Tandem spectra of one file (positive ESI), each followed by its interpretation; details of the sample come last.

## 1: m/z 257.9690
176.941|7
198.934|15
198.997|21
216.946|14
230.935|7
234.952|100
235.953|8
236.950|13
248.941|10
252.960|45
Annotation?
Reads as inorganic or metal-containing ion. Elutes at 0.0 min.

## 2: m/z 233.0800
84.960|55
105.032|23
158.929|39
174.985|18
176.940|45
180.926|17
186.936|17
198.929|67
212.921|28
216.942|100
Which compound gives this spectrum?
Reads as inorganic or metal-containing ion. A better scan would help confirm this. Elutes at 0.0 min.

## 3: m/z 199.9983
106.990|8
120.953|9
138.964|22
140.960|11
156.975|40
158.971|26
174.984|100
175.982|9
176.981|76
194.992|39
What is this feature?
Reads as inorganic or metal-containing ion. Elutes at 0.1 min.

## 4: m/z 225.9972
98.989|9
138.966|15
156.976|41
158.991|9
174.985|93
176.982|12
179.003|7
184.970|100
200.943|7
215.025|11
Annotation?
Reads as inorganic or metal-containing ion. Elutes at 0.1 min.

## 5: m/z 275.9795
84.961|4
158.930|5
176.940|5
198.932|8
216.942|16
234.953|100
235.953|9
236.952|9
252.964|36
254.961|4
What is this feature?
Reads as inorganic or metal-containing ion. Elutes at 0.1 min.

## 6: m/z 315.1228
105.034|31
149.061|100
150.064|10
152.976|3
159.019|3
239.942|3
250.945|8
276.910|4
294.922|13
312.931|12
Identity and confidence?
[M+H]+ of C18H18O5; best candidate, uncertain: Diethylene glycol dibenzoate, O=C(OCCOCCOC(=O)c1ccccc1)c1ccccc1. A better scan would help confirm this. Elutes at 0.1 min.
Possible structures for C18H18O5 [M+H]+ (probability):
  Diethylene glycol dibenzoate, O=C(OCCOCCOC(=O)c1ccccc1)c1ccccc1: 0.61
  not listed: 0.39
Peak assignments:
  105.034 = C7H5O+
  149.061 = C9H9O2+ (loss of C9H10O3)

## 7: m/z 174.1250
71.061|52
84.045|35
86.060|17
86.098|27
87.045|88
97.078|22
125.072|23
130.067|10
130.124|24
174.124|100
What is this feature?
Ion C7H16N3O2+, likely [M+H]+ of C7H15N3O2; structure open. Elutes at 0.4 min.
Possible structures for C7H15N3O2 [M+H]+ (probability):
  CN=C(NC)NCCCC(=O)O (in silico): 0.14
  4-[[amino(dimethylamino)methylidene]amino]butanoic acid, CN(C)C(N)=NCCCC(=O)O: 0.13
  not listed: 0.73
Peak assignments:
  71.061 = C3H7N2+ (loss of C4H9NO2)
  84.045 = C4H6NO+ (loss of C3H10N2O)
  86.060 = C4H8NO+ (loss of C3H8N2O)
  87.045 = C4H7O2+ (loss of C3H9N3)
  97.078 = C5H9N2+ (loss of C2H7NO2)
  125.072 = C6H9N2O+ (loss of CH7NO)
  174.124 = precursor

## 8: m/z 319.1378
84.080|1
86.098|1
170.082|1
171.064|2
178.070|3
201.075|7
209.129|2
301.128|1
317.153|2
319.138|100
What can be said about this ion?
Neutral losses: H2O to 301.128. By mass alone: 86.098 C5H12N+. Elutes at 0.4 min.

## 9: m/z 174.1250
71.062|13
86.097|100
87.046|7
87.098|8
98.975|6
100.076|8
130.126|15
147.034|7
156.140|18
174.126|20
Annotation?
Ion C7H16N3O2+, likely [M+H]+ of C7H15N3O2; structure open. Elutes at 0.4 min.
Peak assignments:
  71.062 = C3H7N2+ (loss of C4H9NO2)
  86.097 = C5H12N+ (loss of C2H4N2O2)
  87.046 = C4H7O2+ (loss of C3H9N3)
  100.076 = C5H10NO+ (loss of C2H6N2O)
  174.126 = precursor

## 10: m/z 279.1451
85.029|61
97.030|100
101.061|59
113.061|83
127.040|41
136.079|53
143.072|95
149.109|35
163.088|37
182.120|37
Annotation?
By mass alone: 143.072 C7H11O3+, 101.061 C5H9O2+, 85.029 C4H5O2+. Elutes at 0.5 min.

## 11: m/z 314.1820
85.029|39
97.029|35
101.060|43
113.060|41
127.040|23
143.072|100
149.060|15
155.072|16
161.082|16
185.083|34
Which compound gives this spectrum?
Ion C12H28NO8+, likely [M+NH4]+ of C12H24O8; structure open. Elutes at 0.5 min.
Peak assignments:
  85.029 = C4H5O2+
  97.029 = C5H5O2+
  101.060 = C5H9O2+
  113.060 = C6H9O2+
  127.040 = C6H7O3+ (loss of C6H21NO5)
  143.072 = C7H11O3+ (loss of C5H17NO5)
  149.060 = C9H9O2+ (loss of C3H19NO6)
  155.072 = C8H11O3+ (loss of C4H17NO5)
  161.082 = C7H13O4+ (loss of C5H15NO4)
  185.083 = C9H13O4+ (loss of C3H15NO4)

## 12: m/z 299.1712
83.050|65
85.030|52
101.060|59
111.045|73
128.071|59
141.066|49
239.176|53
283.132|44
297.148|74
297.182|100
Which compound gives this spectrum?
By mass alone: 85.030 C4H5O2+. Elutes at 0.5 min.

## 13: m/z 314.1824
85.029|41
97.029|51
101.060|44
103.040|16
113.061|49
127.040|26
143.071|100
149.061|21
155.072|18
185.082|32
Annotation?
Ion C12H28NO8+, likely [M+NH4]+ of C12H24O8; structure open. Elutes at 0.5 min.
Peak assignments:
  85.029 = C4H5O2+
  97.029 = C5H5O2+
  101.060 = C5H9O2+
  103.040 = C4H7O3+
  113.061 = C6H9O2+
  127.040 = C6H7O3+ (loss of C6H21NO5)
  143.071 = C7H11O3+ (loss of C5H17NO5)
  149.061 = C9H9O2+ (loss of C3H19NO6)
  155.072 = C8H11O3+ (loss of C4H17NO5)
  185.082 = C9H13O4+ (loss of C3H15NO4)

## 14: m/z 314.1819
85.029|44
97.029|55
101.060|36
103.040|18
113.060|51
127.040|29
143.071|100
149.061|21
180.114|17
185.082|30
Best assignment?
Ion C12H28NO8+, likely [M+NH4]+ of C12H24O8; structure open. Elutes at 0.6 min.
Peak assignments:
  85.029 = C4H5O2+
  97.029 = C5H5O2+
  101.060 = C5H9O2+
  103.040 = C4H7O3+
  113.060 = C6H9O2+
  127.040 = C6H7O3+ (loss of C6H21NO5)
  143.071 = C7H11O3+ (loss of C5H17NO5)
  149.061 = C9H9O2+ (loss of C3H19NO6)
  185.082 = C9H13O4+ (loss of C3H15NO4)

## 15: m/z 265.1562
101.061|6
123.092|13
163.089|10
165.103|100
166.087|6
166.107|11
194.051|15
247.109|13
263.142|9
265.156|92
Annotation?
By mass alone: 101.061 C5H9O2+. Candidate ion formulas, none certain: C14H21N2O3+ 0.36. Elutes at 0.6 min.

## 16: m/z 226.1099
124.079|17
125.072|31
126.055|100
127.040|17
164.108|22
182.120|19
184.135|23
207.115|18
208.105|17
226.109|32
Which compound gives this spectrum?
Best ion formula, uncertain: C11H16NO4+. A better scan would help confirm this. Elutes at 0.6 min.

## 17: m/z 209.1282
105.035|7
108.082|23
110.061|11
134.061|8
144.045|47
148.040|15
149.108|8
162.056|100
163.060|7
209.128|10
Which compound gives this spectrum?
Best ion formula, uncertain: C11H17N2O2+. A better scan would help confirm this. Some main peaks are unassigned, so the spectrum may be mixed. Elutes at 0.7 min.

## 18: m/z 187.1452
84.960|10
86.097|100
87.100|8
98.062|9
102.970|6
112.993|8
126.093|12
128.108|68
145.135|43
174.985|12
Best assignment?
Best structure, with high confidence: N-(5-acetamidopentyl)acetamide, CC(=O)NCCCCCNC(C)=O (C9H18N2O2, [M+H]+). Likely class: Carboxylic acids and derivatives. A better scan would help confirm this. Elutes at 0.7 min.
Possible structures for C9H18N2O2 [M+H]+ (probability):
  N-(5-acetamidopentyl)acetamide, CC(=O)NCCCCCNC(C)=O: 0.93
  not listed: 0.07
Peak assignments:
  86.097 = C5H12N+ (loss of C4H7NO2)
  126.093 = C7H12NO+ (loss of C2H7NO)
  128.108 = C7H14NO+ (piece *CCCCCNC(C)=O)
  145.135 = C7H17N2O+ (loss of C2H2O)

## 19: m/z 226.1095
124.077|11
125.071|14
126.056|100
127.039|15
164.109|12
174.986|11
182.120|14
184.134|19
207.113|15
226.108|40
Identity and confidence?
Ion C11H16NO4+, likely [M+H]+ of C11H15NO4; structure open. Elutes at 0.7 min.
Peak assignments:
  124.077 = C7H10NO+ (loss of C4H6O3)
  126.056 = C6H8NO2+ (loss of C5H8O2)
  127.039 = C6H7O3+ (loss of C5H9NO)
  164.109 = C10H14NO+ (loss of CH2O3)
  182.120 = C10H16NO2+ (loss of CO2)
  226.108 = precursor

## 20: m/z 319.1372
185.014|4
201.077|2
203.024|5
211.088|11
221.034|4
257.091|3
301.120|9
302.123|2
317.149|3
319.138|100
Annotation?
Not annotated. Elutes at 0.7 min.

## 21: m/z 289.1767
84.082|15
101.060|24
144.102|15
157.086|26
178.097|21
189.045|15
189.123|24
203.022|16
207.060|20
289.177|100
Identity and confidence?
By mass alone: 84.082 C5H10N+. Commonly read as 84.082 (lysine or pipecolate immonium), though other structures fit. Elutes at 0.7 min.

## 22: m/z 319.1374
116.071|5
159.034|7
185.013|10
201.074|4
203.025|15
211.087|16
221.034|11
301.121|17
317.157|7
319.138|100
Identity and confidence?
By mass alone: 116.071 C5H10NO2+. Elutes at 0.7 min.

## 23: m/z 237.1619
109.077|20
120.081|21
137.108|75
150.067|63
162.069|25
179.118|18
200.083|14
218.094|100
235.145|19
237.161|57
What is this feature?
By mass alone: 137.108 C8H13N2+, 109.077 C6H9N2+. Elutes at 0.7 min.

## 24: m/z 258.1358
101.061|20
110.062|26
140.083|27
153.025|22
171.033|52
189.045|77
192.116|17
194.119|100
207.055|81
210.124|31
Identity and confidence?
Neutral losses: CH2O2 + H2O to 194.119. By mass alone: 110.062 C6H8NO+. Elutes at 0.7 min.

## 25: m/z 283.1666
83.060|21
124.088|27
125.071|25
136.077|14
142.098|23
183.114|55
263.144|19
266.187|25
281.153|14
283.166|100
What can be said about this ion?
Candidate ion formulas, none certain: C14H23N2O4+ 0.76. Top candidate: [M+H]+ of C14H22N2O4. If C14H23N2O4+: main product ions: 183.114 C9H15N2O2+, 136.077 C8H10NO+, 125.071 C6H9N2O+, 83.060 C4H7N2+. Elutes at 0.7 min.

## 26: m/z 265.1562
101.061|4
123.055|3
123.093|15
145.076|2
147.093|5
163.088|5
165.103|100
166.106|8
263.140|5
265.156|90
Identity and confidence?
Candidate ion formulas, none certain: C14H21N2O3+ 0.54. If C14H21N2O3+: main product ions: 165.103 C9H13N2O+, 163.088 C9H11N2O+, 147.093 C9H11N2+, 123.093 C7H11N2+, 101.061 C5H9O2+. Elutes at 0.8 min.

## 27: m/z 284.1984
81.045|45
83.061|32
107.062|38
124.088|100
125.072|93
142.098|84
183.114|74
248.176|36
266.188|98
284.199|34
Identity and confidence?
Best ion formula, uncertain: C14H26N3O3+. Elutes at 0.8 min.
Possible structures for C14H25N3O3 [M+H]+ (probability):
  CCC(O)CCCCC(=O)NC(CO)Cc1cnc[nH]1 (in silico): 0.11
  O=C(CCCCCCCO)NC(CO)Cc1cnc[nH]1 (in silico): 0.03
  not listed: 0.86
Peak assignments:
  81.045 = C4H5N2+
  83.061 = C4H7N2+
  107.062 = C6H7N2+ (loss of C8H19NO3)
  124.088 = C6H10N3+ (loss of C8H16O3)
  125.072 = C6H9N2O+ (loss of C8H17NO2)
  142.098 = C6H12N3O+ (loss of C8H14O2)
  183.114 = C9H15N2O2+ (loss of C5H11NO)
  248.176 = C14H22N3O+ (loss of 2 H2O)
  266.188 = C14H24N3O2+ (loss of H2O)
  284.199 = precursor

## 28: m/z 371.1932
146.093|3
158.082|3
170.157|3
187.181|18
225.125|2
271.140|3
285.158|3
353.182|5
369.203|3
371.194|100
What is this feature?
Neutral losses: H2O to 353.182. By mass alone: 170.157 C10H20NO+. Elutes at 0.8 min.

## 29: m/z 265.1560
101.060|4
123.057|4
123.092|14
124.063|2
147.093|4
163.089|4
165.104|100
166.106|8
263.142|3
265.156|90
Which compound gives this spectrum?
Candidate ion formulas, none certain: C14H21N2O3+ 0.80. Top candidate: [M+H]+ of C14H20N2O3. If C14H21N2O3+: main product ions: 165.104 C9H13N2O+, 147.093 C9H11N2+, 123.092 C7H11N2+. Elutes at 0.8 min.

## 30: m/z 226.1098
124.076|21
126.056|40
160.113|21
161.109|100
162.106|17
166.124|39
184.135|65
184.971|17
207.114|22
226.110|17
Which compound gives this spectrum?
Best ion formula, uncertain: C11H16NO4+. A better scan would help confirm this. Some main peaks are unassigned, so the spectrum may be mixed. Elutes at 0.8 min.

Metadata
Sample origin: Homo sapiens
MS platform: impact
Preparation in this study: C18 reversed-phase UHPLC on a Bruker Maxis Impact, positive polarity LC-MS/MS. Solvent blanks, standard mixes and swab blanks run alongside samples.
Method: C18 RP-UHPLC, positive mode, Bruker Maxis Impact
Material: Stool
Project: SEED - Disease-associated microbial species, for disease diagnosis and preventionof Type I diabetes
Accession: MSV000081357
